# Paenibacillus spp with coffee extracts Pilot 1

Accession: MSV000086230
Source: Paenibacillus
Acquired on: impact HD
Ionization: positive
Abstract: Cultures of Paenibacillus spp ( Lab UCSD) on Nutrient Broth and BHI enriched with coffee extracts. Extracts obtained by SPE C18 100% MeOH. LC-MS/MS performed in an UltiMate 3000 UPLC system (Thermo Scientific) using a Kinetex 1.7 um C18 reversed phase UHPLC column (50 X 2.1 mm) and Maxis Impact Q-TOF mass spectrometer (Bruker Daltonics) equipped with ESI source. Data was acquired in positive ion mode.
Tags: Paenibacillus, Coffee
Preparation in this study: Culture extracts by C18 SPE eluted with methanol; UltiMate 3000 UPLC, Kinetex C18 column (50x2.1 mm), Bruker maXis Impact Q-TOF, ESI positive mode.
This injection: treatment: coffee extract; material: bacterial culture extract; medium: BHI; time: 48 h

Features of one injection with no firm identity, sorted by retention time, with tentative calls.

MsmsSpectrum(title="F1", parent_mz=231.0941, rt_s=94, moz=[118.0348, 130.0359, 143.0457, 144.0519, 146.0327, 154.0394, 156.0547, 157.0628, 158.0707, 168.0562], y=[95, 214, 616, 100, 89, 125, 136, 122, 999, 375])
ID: No formula scored well. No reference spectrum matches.

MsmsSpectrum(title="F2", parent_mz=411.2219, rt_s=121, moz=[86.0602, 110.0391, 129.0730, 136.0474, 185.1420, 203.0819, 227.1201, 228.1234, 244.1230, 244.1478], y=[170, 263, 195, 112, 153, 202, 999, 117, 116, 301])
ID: Low-mass fragments fit 86.0602 C4H8NO+. No formula scored well. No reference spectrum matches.

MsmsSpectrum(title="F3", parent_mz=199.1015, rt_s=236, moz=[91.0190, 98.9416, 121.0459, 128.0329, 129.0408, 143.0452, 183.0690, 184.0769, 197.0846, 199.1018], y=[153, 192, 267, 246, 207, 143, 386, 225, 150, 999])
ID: No formula scored well. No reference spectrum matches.

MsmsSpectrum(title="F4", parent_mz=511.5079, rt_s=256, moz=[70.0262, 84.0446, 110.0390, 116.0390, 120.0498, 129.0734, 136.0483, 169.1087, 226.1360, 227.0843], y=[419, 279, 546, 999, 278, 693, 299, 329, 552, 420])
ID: Low-mass fragments fit 84.0446 C4H6NO+. No formula scored well. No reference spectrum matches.

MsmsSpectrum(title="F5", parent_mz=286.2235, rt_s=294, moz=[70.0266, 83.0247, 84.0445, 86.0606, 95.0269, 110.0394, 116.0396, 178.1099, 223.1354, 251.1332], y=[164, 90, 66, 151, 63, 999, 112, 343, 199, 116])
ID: Low-mass fragments fit 86.0606 C4H8NO+, 84.0445 C4H6NO+, 83.0247 C3H3N2O+. No formula scored well. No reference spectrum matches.

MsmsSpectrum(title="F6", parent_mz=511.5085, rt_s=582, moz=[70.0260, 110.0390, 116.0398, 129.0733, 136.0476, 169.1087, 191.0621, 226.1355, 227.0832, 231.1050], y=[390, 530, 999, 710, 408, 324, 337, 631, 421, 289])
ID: No formula scored well. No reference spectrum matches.

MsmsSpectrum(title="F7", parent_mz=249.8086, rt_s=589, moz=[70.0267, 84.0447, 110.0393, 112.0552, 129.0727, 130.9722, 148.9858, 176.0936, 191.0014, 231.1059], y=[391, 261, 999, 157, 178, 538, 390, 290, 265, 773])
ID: No formula scored well. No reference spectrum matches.
